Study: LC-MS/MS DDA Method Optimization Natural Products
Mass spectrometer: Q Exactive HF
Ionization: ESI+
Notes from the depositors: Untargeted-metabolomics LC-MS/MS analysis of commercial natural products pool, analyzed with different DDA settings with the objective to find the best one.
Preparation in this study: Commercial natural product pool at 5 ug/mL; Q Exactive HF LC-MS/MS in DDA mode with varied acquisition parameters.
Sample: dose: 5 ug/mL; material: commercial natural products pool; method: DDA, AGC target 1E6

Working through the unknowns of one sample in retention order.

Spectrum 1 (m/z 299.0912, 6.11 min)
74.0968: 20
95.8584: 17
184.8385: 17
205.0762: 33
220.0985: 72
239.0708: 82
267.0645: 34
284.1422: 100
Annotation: Best ion formula, uncertain: C17H15O5+.

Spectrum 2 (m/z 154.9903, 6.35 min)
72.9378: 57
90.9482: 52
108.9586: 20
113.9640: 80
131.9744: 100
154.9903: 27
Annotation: Likely inorganic or metal-containing ion.

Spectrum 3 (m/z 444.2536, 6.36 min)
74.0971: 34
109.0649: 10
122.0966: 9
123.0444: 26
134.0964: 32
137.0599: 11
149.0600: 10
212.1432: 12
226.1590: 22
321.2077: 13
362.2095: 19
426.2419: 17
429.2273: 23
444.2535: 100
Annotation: Best ion formula, uncertain: C29H34NO3+.
Assigned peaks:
- 74.0971 C4H12N+
- 109.0649 C7H9O+
- 122.0966 C8H12N+
- 123.0444 C7H7O2+
- 134.0964 C9H12N+
- 137.0599 C8H9O2+
- 149.0600 C9H9O2+
- 212.1432 C15H18N+
- 226.1590 C16H20N+
- 444.2535 C29H34NO3+ precursor

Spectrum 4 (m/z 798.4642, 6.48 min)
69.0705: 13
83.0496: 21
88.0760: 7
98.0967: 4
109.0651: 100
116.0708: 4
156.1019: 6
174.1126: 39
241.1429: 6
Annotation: Tentatively CCC(=O)OC1CC(=O)OC(C)CC=CC=CC(O)C(C)CC(CC=O)C(OC2OC(C)C(OC3CC(C)(O)C(OC(=O)CC)C(C)O3)C(N(C)C)C2O)C1C or a related isomer (C41H67NO14, [M+H]+).
Assigned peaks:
- 69.0705 C5H9+
- 83.0496 C5H7O+
- 88.0760 C4H10NO+
- 98.0967 C6H12N+
- 109.0651 C7H9O+
- 116.0708 C5H10NO2+
- 156.1019 C8H14NO2+
- 174.1126 C8H16NO3+
- 241.1429 C13H21O4+

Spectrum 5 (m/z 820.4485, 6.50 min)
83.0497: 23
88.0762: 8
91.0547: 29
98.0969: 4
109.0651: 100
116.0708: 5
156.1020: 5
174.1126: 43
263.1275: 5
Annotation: C41H67NNaO14+; most likely C41H67NO14 as [M+Na]+. No structure assigned. Another ion of the same compound would help confirm this.
Assigned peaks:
- 83.0497 C5H7O+
- 88.0762 C4H10NO+
- 91.0547 C7H7+
- 98.0969 C6H12N+
- 109.0651 C7H9O+
- 116.0708 C5H10NO2+
- 156.1020 C8H14NO2+
- 174.1126 C8H16NO3+
- 263.1275 C15H19O4+

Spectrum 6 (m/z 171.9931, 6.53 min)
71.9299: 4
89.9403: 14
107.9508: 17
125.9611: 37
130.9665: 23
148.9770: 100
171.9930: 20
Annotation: Likely inorganic or metal-containing ion.

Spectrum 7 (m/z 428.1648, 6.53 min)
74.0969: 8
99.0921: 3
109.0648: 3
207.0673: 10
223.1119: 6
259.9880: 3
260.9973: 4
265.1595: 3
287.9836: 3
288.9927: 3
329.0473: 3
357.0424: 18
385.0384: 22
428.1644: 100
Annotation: Small ions: 109.0648 C7H9O+, 99.0921 C5H11N2+, 74.0969 C4H12N+.

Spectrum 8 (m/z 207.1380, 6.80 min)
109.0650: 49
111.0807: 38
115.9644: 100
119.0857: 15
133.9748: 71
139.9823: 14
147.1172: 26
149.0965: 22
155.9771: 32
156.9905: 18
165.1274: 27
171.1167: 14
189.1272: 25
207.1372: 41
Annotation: C13H19O2+; most likely C13H18O2 as [M+H]+. No structure assigned.
Ranked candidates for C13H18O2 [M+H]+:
- 3,5,5-trimethyl-4-[(E)-3-oxobut-1-enyl]cyclohex-2-en-1-one, CC(=O)C=CC1C(C)=CC(=O)CC1(C)C (12%)
- 4-Oxo-b-ionone, CC(=O)C=CC1=C(C)C(=O)CCC1(C)C (10%)
- CC1=CCC2(O1)C(C)=CC(=O)CC2(C)C (6%)
- something else (72%)
Assigned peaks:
- 109.0650 C7H9O+ (loss of C6H10O)
- 111.0807 C7H11O+ (loss of C6H8O)
- 119.0857 C9H11+ (loss of C4H8O2)
- 147.1172 C11H15+ (loss of C2H4O2)
- 149.0965 C10H13O+ (loss of C3H6O)
- 165.1274 C11H17O+ (loss of C2H2O)
- 171.1167 C13H15+ (loss of 2 H2O)
- 189.1272 C13H17O+ (loss of H2O)
- 207.1372 C13H19O2+ precursor
